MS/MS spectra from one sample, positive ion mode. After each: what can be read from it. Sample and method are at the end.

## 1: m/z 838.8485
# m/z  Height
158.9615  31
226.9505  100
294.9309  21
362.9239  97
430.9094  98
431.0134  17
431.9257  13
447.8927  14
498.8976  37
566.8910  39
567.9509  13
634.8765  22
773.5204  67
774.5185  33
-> Reads as salt cluster ion (C12H12O24Na13+). This scan alone may not settle the call. (p = 0.63). tR 10.2 min.

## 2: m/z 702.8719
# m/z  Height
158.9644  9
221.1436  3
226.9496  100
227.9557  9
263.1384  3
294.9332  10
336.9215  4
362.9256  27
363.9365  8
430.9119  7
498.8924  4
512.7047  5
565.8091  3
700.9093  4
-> Reads as salt cluster ion (C10O10F15Na6+). (p = 0.64). tR 9.9 min.

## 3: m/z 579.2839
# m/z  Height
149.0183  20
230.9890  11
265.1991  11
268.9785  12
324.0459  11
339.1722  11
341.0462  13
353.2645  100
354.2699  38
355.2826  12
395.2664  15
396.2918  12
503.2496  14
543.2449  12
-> Tentatively the lipid SQMG 16:0 (C25H48O11S, [M+Na]+). (p = 0.52). tR 6.3 min.
Annotated peaks: 395.2664: C19H39O8+

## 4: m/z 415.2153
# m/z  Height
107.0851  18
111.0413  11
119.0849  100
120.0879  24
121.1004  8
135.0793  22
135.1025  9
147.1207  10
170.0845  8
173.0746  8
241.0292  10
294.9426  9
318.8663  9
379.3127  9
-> Ion formula probably C24H31O6+. (p = 0.74). tR 5.7 min.
Annotated peaks: 107.0851: C8H11+; 119.0849: C9H11+; 121.1004: C9H13+; 135.0793: C9H11O+; 135.1025: C6H15O3+

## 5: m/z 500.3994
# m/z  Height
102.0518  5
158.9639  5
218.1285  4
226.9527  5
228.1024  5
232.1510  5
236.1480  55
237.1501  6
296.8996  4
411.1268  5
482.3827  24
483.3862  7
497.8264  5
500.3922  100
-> Ion formula probably C28H54NO6+. This scan alone may not settle the call. (p = 0.79). tR 6.7 min.
Annotated peaks: 232.1510: C11H22NO4+; 236.1480: C10H22NO5+; 482.3827: C28H52NO5+; 500.3922: precursor

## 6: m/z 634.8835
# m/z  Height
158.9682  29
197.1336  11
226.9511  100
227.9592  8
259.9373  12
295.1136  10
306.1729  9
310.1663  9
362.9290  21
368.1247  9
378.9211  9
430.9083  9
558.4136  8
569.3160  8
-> Reads as inorganic or metal-containing ion. This scan alone may not settle the call. (p = 0.73). tR 9.1 min.

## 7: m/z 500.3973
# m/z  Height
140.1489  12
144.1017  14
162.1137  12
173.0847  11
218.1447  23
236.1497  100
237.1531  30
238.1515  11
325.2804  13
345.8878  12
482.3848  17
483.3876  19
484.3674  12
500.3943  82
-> Ion formula probably C28H54NO6+. (p = 0.58). tR 6.6 min.
Annotated peaks: 144.1017: C7H14NO2+; 162.1137: C7H16NO3+; 236.1497: C10H22NO5+; 482.3848: C28H52NO5+; 484.3674: C27H50NO6+; 500.3943: precursor

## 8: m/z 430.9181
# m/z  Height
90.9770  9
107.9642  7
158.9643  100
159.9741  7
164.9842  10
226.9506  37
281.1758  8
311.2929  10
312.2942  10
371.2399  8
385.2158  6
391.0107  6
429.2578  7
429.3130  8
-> Reads as inorganic or metal-containing ion. (p = 0.80). tR 9.6 min.

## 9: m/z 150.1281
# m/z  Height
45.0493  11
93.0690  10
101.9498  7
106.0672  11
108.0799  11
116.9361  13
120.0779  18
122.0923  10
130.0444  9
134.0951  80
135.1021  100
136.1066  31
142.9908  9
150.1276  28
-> Ion formula probably C10H16N+. This scan alone may not settle the call. (p = 0.88). tR 3.8 min.
Annotated peaks: 93.0690: C7H9+; 108.0799: C7H10N+; 134.0951: C9H12N+; 150.1276: precursor

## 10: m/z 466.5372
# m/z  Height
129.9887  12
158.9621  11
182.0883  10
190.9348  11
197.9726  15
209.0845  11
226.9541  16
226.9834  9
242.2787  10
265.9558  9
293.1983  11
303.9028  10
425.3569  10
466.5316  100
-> Ion formula probably C32H68N+. This scan alone may not settle the call. tR 9.8 min.

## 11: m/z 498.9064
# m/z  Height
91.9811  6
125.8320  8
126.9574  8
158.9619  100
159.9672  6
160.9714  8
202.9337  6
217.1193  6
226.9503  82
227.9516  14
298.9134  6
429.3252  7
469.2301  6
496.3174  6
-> Reads as inorganic or metal-containing ion. (p = 0.80). tR 9.9 min.

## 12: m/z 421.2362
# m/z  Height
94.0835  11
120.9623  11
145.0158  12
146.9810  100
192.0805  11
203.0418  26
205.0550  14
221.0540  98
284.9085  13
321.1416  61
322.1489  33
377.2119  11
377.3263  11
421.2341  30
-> [M+Na]+ of C18H39O7P; best candidate, uncertain: Tri(butoxyethyl)phosphate, CCCCOCCOP(=O)(OCCOCCCC)OCCOCCCC. Class: Organic phosphoric acids and derivatives. (p = 0.61). tR 6.5 min.
Ranked candidates for C18H39O7P [M+Na]+: 0.65 Tri(butoxyethyl)phosphate, CCCCOCCOP(=O)(OCCOCCCC)OCCOCCCC; 0.35 other
Annotated peaks: 146.9810: C2H5NaO4P+; 203.0418: C6H13NaO4P+; 221.0540: C6H15NaO5P+; 321.1416: C12H27NaO6P+; 421.2341: precursor

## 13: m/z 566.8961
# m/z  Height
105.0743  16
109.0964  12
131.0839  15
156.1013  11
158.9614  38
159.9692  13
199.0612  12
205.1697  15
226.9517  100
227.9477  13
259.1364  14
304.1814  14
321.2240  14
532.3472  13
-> Reads as inorganic or metal-containing ion. This scan alone may not settle the call. (p = 0.66). tR 9.0 min.

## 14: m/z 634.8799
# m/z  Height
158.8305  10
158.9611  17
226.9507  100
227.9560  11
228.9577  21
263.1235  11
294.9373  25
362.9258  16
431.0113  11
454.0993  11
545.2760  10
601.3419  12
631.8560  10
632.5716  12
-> Reads as inorganic or metal-containing ion. This scan alone may not settle the call. (p = 0.78). tR 9.1 min.

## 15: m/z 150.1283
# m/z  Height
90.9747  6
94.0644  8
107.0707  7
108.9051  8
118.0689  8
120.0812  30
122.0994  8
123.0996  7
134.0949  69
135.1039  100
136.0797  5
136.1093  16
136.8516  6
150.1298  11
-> Ion formula probably C10H16N+. This scan alone may not settle the call. (p = 0.90). tR 3.8 min.
Annotated peaks: 94.0644: C6H8N+; 120.0812: C8H10N+; 134.0949: C9H12N+

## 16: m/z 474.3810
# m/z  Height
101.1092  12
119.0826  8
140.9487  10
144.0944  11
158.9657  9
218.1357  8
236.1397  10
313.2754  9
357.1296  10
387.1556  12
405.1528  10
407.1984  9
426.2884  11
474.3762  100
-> Ion formula probably C26H52NO6+. This scan alone may not settle the call. tR 6.4 min.

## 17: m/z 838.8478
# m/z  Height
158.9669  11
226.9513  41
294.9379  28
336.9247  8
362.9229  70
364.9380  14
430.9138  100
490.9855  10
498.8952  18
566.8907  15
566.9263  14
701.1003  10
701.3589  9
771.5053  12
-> Reads as salt cluster ion (C12H12O24Na13+). This scan alone may not settle the call. (p = 0.51). tR 9.7 min.

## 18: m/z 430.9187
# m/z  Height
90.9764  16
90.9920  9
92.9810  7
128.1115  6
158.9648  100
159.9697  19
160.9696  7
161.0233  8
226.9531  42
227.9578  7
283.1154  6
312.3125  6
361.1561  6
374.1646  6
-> Reads as inorganic or metal-containing ion. (p = 0.80). tR 10.2 min.

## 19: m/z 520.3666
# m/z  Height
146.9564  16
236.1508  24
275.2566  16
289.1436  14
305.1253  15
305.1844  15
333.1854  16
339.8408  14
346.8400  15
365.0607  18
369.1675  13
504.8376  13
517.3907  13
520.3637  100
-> Ion formula probably C30H50NO6+. This ion alone may not settle the call. tR 5.9 min.

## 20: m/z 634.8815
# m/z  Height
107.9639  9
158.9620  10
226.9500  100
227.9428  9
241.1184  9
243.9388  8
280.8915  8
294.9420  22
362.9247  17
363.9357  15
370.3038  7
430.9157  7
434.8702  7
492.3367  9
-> Reads as inorganic or metal-containing ion. This scan alone may not settle the call. (p = 0.78). tR 9.1 min.

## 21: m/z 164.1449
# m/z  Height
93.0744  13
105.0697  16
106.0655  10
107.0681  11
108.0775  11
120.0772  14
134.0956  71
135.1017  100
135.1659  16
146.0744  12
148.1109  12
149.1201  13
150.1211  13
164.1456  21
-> Ion formula probably C11H18N+. This scan alone may not settle the call. Some main peaks are unassigned, so the spectrum may be mixed. tR 9.8 min.

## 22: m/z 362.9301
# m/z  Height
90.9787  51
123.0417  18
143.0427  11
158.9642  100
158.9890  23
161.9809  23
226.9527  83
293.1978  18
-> Reads as inorganic or metal-containing ion. (p = 0.80). tR 10.0 min.

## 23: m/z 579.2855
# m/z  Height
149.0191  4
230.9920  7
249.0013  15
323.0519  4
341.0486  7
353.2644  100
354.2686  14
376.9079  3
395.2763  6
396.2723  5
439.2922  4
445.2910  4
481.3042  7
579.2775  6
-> Likely the lipid SQMG 16:0 (C25H48O11S, [M+Na]+). (p = 0.71). tR 6.3 min.
Annotated peaks: 481.3042: C23H45O10+; 579.2775: precursor

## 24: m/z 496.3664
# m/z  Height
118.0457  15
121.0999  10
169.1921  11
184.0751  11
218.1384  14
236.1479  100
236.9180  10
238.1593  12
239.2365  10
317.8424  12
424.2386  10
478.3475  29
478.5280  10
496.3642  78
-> Ion formula probably C28H50NO6+. This scan alone may not settle the call. (p = 0.80). tR 6.0 min.
Annotated peaks: 121.0999: C9H13+; 184.0751: C12H10NO+; 218.1384: C10H20NO4+; 236.1479: C10H22NO5+; 238.1593: C17H20N+; 239.2365: C16H31O+; 478.3475: C28H48NO5+

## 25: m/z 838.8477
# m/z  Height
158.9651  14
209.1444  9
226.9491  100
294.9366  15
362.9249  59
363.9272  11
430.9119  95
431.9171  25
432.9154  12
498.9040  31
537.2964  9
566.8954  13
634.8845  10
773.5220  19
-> Reads as salt cluster ion (C12H8O20F6Na11+). This scan alone may not settle the call. (p = 0.86). tR 10.2 min.

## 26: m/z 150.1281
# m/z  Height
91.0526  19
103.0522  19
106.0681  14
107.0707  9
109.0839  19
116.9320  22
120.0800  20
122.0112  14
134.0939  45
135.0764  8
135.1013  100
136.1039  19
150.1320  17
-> The ion is C10H16N+. This scan alone may not settle the call. Some main peaks are unassigned, so the spectrum may be mixed. tR 2.7 min.

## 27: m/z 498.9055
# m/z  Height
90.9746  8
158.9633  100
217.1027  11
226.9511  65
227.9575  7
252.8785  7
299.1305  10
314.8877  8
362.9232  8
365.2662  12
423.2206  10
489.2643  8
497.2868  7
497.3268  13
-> Reads as inorganic or metal-containing ion. (p = 0.80). tR 9.4 min.

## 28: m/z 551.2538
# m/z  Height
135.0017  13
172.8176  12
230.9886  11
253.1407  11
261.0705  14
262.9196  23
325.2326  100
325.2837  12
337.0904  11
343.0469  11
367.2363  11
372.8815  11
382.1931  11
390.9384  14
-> Tentatively the lipid SQMG 14:0 (C23H44O11S, [M+Na]+). This scan alone may not settle the call. (p = 0.63). tR 5.8 min.

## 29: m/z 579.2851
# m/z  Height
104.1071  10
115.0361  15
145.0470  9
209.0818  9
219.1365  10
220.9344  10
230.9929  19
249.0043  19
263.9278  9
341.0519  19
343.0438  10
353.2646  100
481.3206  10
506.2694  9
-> Tentatively the lipid SQMG 16:0 (C25H48O11S, [M+Na]+). (p = 0.60). tR 6.3 min.
Annotated peaks: 115.0361: C3H8NaO3+; 145.0470: C4H10NaO4+; 220.9344: C3H2NaO8S+

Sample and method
Source given for the study: Scleractinia
Acquired on: maXis
Preparation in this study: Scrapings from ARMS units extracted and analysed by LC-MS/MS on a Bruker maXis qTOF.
Study design: Scrapings from autonomous reef monitoring structures (ARMS) deployed around Papua New Guinea along a known pH gradient were profiled by LC-MS. The study aims to relate the metabolomes of the reef communities to the pH gradient.
Run details: method: maXis qTOF LC-MS; material: ARMS unit scrapings; setting: coral reef with pH gradient, Papua New Guinea
Dataset: Papua New Guinea pH gradient ARMS
Accession: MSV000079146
